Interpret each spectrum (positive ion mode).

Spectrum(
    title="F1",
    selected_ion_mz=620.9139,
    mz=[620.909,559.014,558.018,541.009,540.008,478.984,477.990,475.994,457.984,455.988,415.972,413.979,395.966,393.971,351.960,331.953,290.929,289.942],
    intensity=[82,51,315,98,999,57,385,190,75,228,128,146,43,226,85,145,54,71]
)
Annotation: Likely inorganic or metal-containing ion. It comes off at 543 s.

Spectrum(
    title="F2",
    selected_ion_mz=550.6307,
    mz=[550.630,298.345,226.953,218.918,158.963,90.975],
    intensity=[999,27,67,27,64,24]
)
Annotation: Likely inorganic or metal-containing ion. It comes off at 728 s.

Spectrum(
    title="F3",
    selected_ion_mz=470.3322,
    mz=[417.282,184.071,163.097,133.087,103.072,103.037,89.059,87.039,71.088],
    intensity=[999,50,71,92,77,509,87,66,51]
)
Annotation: C22H48NO9+; most likely C22H44O9 as [M+NH4]+. No structure assigned. Another ion of the same compound would help confirm this. It comes off at 354 s.
Fragment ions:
417.282 C22H41O7+ (loss of 2 H2O + NH3)
103.037 C4H7O3+
89.059 C4H9O2+

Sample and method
Species: Mus musculus
Acquired on: maXis
Extract: 50% methanol
Latitude and longitude as deposited: 34.15 N, 118.14 W
Time: post-injection day 1
Treatment: control (no stimulation)
Method: C18 UHPLC maXis positive
Material: fecal pellet
Genotype: TH-Cre
Project: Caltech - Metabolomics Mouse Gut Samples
